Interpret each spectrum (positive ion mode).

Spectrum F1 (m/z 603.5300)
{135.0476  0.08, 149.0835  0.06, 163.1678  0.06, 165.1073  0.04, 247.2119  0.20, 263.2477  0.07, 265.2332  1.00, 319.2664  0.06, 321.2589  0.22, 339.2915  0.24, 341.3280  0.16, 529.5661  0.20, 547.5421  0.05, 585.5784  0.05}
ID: Best ion formula, uncertain: C39H71O4+. A better scan would help confirm this. Much of the strong signal is not assigned to this ion. Eluted at 68.3 min.

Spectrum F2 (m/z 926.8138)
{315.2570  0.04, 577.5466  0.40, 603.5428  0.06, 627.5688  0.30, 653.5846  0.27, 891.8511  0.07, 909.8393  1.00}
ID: Best ion formula, uncertain: C59H108NO6+. A better scan would help confirm this. Much of the strong signal is not assigned to this ion. Eluted at 68.3 min.

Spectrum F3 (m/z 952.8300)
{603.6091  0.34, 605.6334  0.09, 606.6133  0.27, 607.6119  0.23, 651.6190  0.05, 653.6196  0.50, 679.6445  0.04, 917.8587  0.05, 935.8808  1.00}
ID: Best ion formula, uncertain: C61H110NO6+. A better scan would help confirm this. Eluted at 68.3 min.

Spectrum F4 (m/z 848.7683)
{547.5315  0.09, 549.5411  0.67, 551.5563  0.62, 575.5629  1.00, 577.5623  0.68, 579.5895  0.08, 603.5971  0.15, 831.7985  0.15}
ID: Best ion formula, uncertain: C53H102NO6+. A better scan would help confirm this. Eluted at 68.3 min.

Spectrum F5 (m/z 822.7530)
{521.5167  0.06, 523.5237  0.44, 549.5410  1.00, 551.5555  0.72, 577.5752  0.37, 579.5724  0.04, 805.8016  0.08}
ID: Best ion formula, uncertain: C51H100NO6+. A better scan would help confirm this. Eluted at 68.3 min.

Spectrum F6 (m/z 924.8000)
{311.2472  0.06, 579.5958  1.00, 623.5966  0.14 C40H79O4+, 651.6131  0.15, 907.8867  0.29}
ID: The ion is C59H106NO6+. A better scan would help confirm this. Estimated probability 0.98. Eluted at 68.3 min.

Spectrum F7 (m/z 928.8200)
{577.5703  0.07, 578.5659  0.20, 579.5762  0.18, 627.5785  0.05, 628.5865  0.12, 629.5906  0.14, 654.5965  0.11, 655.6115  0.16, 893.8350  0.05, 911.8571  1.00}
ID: Best ion formula, uncertain: C59H108NO6+. What was isolated is the M+2 isotope of that ion. Eluted at 68.4 min.

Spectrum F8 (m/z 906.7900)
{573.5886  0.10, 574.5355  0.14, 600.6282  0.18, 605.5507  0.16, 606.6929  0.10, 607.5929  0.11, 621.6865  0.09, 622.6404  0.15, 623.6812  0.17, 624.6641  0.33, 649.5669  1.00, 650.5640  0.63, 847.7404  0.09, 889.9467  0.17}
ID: Best ion formula, uncertain: C59H104NO5+. Another ion of the same compound would help confirm this. Eluted at 68.4 min.

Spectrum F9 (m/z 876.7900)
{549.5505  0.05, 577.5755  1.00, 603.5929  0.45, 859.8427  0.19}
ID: Best ion formula, uncertain: C55H104NO6+. What was isolated is the M+2 isotope of that ion. Estimated probability 0.86. Eluted at 68.5 min.

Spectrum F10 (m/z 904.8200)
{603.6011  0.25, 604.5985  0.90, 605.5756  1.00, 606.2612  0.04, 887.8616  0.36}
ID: Best ion formula, uncertain: C57H108NO6+. What was isolated is the M+2 isotope of that ion. Eluted at 68.5 min.

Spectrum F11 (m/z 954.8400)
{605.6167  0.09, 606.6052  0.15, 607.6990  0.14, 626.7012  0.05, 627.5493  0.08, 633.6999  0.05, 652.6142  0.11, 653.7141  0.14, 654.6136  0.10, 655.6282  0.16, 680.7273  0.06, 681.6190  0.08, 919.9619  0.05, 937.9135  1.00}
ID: Best ion formula, uncertain: C61H112NO6+. A better scan would help confirm this. Much of the strong signal is not assigned to this ion. Eluted at 68.6 min.

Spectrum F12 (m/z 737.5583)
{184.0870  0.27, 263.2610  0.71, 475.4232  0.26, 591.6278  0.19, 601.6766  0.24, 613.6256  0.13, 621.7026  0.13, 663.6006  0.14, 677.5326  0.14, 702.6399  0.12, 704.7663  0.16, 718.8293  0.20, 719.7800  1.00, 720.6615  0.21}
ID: Best ion formula, uncertain: C42H78N2O6P+. A better scan would help confirm this. Eluted at 68.6 min.

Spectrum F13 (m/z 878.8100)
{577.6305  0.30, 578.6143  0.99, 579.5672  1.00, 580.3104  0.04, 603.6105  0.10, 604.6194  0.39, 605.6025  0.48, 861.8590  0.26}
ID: Best ion formula, uncertain: C55H106NO6+. What was isolated is the M+2 isotope of that ion. Eluted at 68.7 min.

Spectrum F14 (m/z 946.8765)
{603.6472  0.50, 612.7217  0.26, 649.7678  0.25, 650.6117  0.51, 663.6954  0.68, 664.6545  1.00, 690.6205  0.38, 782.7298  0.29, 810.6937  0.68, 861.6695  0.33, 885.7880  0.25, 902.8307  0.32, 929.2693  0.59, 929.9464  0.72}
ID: Best ion formula, uncertain: C60H116NO6+. Eluted at 68.8 min.

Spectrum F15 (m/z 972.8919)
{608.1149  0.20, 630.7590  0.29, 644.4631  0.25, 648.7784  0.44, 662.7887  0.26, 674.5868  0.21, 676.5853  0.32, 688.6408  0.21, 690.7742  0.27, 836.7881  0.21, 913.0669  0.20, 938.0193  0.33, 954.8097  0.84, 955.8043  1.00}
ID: Best ion formula, uncertain: C62H118NO6+. Eluted at 68.8 min.

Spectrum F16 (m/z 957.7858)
{353.2780  0.05, 605.6967  0.05 C43H89+, 627.5805  0.56, 647.6110  0.07, 651.5959  0.06, 653.6285  0.07, 673.5743  1.00, 675.6052  0.67, 701.6381  0.08 C44H86NaO4+, 941.0031  0.04}
ID: C61H106NaO6+; most likely C61H106O6 as [M+Na]+. No structure assigned. A better scan would help confirm this. Estimated probability 0.92. Eluted at 68.9 min.

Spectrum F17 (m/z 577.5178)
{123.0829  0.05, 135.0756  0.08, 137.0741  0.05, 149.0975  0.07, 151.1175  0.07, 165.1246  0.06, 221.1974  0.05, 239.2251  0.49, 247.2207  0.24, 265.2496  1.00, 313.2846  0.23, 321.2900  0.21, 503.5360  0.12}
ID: The ion is C37H69O4+. A better scan would help confirm this. Much of the strong signal is not assigned to this ion. Eluted at 68.9 min.

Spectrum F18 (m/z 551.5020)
{123.0599  0.09, 137.0942  0.10, 151.1284  0.05, 211.1566  0.05, 221.1939  0.12, 239.2012  1.00 C15H27O2+, 495.3167  0.10}
ID: The ion is C35H67O4+. A better scan would help confirm this. Estimated probability 0.98. Eluted at 69.1 min.

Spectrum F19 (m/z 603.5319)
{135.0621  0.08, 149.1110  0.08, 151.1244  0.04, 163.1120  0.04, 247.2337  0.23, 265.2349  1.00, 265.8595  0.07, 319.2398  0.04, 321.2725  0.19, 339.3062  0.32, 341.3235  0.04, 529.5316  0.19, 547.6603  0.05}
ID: The ion is C39H71O4+. A better scan would help confirm this. Much of the strong signal is not assigned to this ion. Eluted at 69.1 min.

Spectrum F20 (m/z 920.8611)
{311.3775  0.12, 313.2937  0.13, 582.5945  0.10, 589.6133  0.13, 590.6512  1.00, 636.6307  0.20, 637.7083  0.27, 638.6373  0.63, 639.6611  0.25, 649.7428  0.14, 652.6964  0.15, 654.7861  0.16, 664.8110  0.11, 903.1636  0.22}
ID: Best ion formula, uncertain: C58H114NO6+. Eluted at 69.2 min.

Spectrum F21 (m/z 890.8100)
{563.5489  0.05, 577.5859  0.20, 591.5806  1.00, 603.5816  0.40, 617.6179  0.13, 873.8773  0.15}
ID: Best ion formula, uncertain: C56H108NO6+. A better scan would help confirm this. Eluted at 69.2 min.

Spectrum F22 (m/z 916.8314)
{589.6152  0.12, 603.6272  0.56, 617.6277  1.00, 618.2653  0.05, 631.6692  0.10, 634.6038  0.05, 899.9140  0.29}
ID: The ion is C58H110NO6+. A better scan would help confirm this. Eluted at 69.4 min.

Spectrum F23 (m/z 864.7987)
{551.5439  0.05, 563.5515  0.13, 565.5895  1.00 C38H77O2+, 577.5679  0.88, 591.5952  0.87, 605.6134  0.10, 847.8480  0.11}
ID: The ion is C54H106NO6+. Likely class: Glycerolipids. A better scan would help confirm this. Estimated probability 0.96. Eluted at 69.4 min.

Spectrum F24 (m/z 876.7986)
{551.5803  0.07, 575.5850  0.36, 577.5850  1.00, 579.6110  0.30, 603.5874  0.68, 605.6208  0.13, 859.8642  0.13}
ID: Best ion formula, uncertain: C55H106NO6+. A better scan would help confirm this. Eluted at 69.5 min.

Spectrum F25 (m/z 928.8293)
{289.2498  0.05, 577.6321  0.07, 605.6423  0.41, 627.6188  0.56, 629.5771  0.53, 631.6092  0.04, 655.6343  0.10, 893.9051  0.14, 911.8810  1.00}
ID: Best ion formula, uncertain: C59H110NO6+. Eluted at 69.5 min.

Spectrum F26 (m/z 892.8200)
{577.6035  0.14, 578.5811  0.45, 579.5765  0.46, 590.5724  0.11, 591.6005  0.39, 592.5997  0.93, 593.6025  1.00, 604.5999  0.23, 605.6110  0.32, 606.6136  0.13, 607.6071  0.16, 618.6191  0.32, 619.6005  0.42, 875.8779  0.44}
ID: Best ion formula, uncertain: C56H108NO6+. What was isolated is the M+2 isotope of that ion. Eluted at 69.5 min.

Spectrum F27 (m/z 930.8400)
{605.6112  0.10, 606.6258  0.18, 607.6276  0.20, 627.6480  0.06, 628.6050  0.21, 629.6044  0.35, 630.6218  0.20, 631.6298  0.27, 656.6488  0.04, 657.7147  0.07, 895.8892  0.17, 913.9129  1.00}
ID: Best ion formula, uncertain: C59H110NO6+. What was isolated is the M+2 isotope of that ion. Eluted at 69.5 min.

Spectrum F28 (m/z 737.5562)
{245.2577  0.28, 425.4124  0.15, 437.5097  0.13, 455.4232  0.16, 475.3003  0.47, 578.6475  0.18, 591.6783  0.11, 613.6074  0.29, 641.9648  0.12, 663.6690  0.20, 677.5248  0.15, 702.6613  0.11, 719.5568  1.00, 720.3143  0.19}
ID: Best ion formula, uncertain: C42H78N2O6P+. A better scan would help confirm this. Eluted at 69.7 min.

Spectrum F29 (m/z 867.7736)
{95.0855  0.09 C7H11+, 109.1010  0.06 C8H13+, 131.0852  0.07 C10H11+, 145.1010  0.06 C11H13+, 159.1167  0.07 C12H15+, 173.1323  0.07 C13H17+, 187.1479  0.08 C14H19+, 201.1635  0.22 C15H21+, 215.1792  0.17 C16H23+, 295.2415  0.18 C22H31+, 313.2519  1.00 C22H33O+, 369.2780  0.08 C25H37O2+, 537.5242  0.15 C35H69O3+, 867.7751  0.20 C57H103O5+ precursor}
ID: Best ion formula, uncertain: C57H103O5+. A better scan would help confirm this. Estimated probability 0.75. Eluted at 69.7 min.

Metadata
Source: Homo sapiens
Acquired on: LTQ Orbitrap Velos
Preparation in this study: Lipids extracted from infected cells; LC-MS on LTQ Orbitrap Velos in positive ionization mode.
Sample metadata: time: 60 h post-infection; dose: MOI 5; treatment: mock infection; material: cells; strain: 2B4; method: lipidomics, positive ionization, LTQ Orbitrap Velos
Title: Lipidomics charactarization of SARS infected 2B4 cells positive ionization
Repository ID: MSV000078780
